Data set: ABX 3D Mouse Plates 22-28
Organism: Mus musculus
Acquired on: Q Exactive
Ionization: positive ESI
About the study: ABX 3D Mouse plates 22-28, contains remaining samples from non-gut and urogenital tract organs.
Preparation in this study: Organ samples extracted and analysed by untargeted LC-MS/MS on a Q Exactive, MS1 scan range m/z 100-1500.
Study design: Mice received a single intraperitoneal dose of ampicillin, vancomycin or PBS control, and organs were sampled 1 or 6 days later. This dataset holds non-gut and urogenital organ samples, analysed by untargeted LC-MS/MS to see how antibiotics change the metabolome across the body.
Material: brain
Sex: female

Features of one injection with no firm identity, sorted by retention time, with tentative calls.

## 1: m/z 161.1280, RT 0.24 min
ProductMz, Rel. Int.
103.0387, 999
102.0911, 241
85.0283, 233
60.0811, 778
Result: Ion formula probably C7H17N2O2+. Confidence 0.59.
Annotated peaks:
m/z 60.0811 C3H10N+
m/z 85.0283 C4H5O2+ loss of C3H12N2
m/z 102.0911 C5H12NO+ loss of C2H5NO

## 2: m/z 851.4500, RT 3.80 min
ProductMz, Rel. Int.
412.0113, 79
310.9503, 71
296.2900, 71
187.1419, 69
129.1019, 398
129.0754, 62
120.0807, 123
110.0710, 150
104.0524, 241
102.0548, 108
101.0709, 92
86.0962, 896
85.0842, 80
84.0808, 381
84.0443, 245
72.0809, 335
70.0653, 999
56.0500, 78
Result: By mass alone: 129.1019 C6H13N2O+, 120.0807 C8H10N+, 110.0710 C5H8N3+, 102.0548 C4H8NO2+, 101.0709 C4H9N2O+, 86.0962 C5H12N+, 84.0808 C5H10N+, 84.0443 C4H6NO+, 72.0809 C4H10N+, 70.0653 C4H8N+, 56.0500 C3H6N+. Commonly read as 110.0710 (histidine immonium), 86.0962 (leucine or isoleucine immonium), 84.0808 (lysine or pipecolate immonium), though other structures fit. No formula scored well. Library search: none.

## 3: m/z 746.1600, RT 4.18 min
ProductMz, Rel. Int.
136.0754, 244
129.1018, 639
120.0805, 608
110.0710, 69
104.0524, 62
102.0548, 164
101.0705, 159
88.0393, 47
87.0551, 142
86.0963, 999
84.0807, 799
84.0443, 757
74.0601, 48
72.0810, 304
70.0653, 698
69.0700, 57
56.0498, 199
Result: By mass alone: 136.0754 C8H10NO+, 129.1018 C6H13N2O+, 120.0805 C8H10N+, 110.0710 C5H8N3+, 102.0548 C4H8NO2+, 101.0705 C4H9N2O+, 87.0551 C3H7N2O+, 86.0963 C5H12N+, 84.0807 C5H10N+, 84.0443 C4H6NO+, 72.0810 C4H10N+, 70.0653 C4H8N+, 69.0700 C5H9+, 56.0498 C3H6N+. Commonly read as 136.0754 (tyrosine immonium), 120.0805 (phenylalanine immonium), 86.0963 (leucine or isoleucine immonium), though other structures fit. No formula scored well. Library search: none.

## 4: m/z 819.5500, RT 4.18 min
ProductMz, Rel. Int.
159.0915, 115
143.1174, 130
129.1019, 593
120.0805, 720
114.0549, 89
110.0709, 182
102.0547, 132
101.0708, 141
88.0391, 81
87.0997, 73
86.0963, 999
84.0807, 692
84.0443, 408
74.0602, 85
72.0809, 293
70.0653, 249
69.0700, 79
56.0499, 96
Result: By mass alone: 159.0915 C10H11N2+, 143.1174 C7H15N2O+, 129.1019 C6H13N2O+, 120.0805 C8H10N+, 114.0549 C5H8NO2+, 110.0709 C5H8N3+, 102.0547 C4H8NO2+, 101.0708 C4H9N2O+, 88.0391 C3H6NO2+, 86.0963 C5H12N+, 84.0807 C5H10N+, 84.0443 C4H6NO+, 74.0602 C3H8NO+, 72.0809 C4H10N+, 70.0653 C4H8N+, 69.0700 C5H9+, 56.0499 C3H6N+. Commonly read as 120.0805 (phenylalanine immonium), 110.0709 (histidine immonium), 86.0963 (leucine or isoleucine immonium), though other structures fit. No formula scored well. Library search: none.

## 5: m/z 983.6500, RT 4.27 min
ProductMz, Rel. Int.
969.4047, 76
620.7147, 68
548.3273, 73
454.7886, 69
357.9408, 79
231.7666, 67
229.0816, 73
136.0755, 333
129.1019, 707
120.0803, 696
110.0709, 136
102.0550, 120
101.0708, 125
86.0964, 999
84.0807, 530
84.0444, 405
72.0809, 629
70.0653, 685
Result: By mass alone: 136.0755 C8H10NO+, 129.1019 C6H13N2O+, 120.0803 C8H10N+, 110.0709 C5H8N3+, 102.0550 C4H8NO2+, 101.0708 C4H9N2O+, 86.0964 C5H12N+, 84.0807 C5H10N+, 84.0444 C4H6NO+, 72.0809 C4H10N+, 70.0653 C4H8N+. Commonly read as 136.0755 (tyrosine immonium), 120.0803 (phenylalanine immonium), 86.0964 (leucine or isoleucine immonium), though other structures fit. No formula scored well. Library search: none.

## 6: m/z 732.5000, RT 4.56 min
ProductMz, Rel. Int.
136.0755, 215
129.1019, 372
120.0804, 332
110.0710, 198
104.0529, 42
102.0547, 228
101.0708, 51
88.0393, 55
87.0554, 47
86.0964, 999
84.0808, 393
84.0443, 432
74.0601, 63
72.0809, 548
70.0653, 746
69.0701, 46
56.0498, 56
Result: Ion formula probably C38H66N7O7+. Confidence 0.56.
Annotated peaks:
m/z 56.0498 C3H6N+
m/z 69.0701 C5H9+
m/z 70.0653 C4H8N+
m/z 72.0809 C4H10N+
m/z 74.0601 C3H8NO+
m/z 84.0443 C4H6NO+
m/z 84.0808 C5H10N+
m/z 86.0964 C5H12N+
m/z 87.0554 C3H7N2O+
m/z 88.0393 C3H6NO2+
m/z 101.0708 C4H9N2O+
m/z 102.0547 C4H8NO2+
m/z 110.0710 C5H8N3+
m/z 120.0804 C8H10N+
m/z 129.1019 C6H13N2O+
m/z 136.0755 C8H10NO+

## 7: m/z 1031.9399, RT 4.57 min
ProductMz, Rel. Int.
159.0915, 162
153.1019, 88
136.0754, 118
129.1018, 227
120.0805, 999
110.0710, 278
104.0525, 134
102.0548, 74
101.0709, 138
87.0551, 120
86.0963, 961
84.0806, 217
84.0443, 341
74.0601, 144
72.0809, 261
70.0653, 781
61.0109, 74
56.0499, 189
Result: By mass alone: 159.0915 C10H11N2+, 153.1019 C8H13N2O+, 136.0754 C8H10NO+, 129.1018 C6H13N2O+, 120.0805 C8H10N+, 110.0710 C5H8N3+, 102.0548 C4H8NO2+, 101.0709 C4H9N2O+, 87.0551 C3H7N2O+, 86.0963 C5H12N+, 84.0806 C5H10N+, 84.0443 C4H6NO+, 74.0601 C3H8NO+, 72.0809 C4H10N+, 70.0653 C4H8N+, 56.0499 C3H6N+. Commonly read as 159.0915 (tryptophan immonium), 120.0805 (phenylalanine immonium), 110.0710 (histidine immonium), though other structures fit. No formula scored well. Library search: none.

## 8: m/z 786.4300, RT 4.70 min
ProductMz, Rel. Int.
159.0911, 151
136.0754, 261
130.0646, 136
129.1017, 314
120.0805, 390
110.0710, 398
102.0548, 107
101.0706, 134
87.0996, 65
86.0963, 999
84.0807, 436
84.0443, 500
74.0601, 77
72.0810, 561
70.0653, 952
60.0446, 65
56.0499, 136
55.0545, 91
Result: By mass alone: 159.0911 C10H11N2+, 136.0754 C8H10NO+, 130.0646 C9H8N+, 129.1017 C6H13N2O+, 120.0805 C8H10N+, 110.0710 C5H8N3+, 102.0548 C4H8NO2+, 101.0706 C4H9N2O+, 86.0963 C5H12N+, 84.0807 C5H10N+, 84.0443 C4H6NO+, 74.0601 C3H8NO+, 72.0810 C4H10N+, 70.0653 C4H8N+, 60.0446 C2H6NO+, 56.0499 C3H6N+, 55.0545 C4H7+. Commonly read as 159.0911 (tryptophan immonium), 136.0754 (tyrosine immonium), 120.0805 (phenylalanine immonium), though other structures fit. No formula scored well. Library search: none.
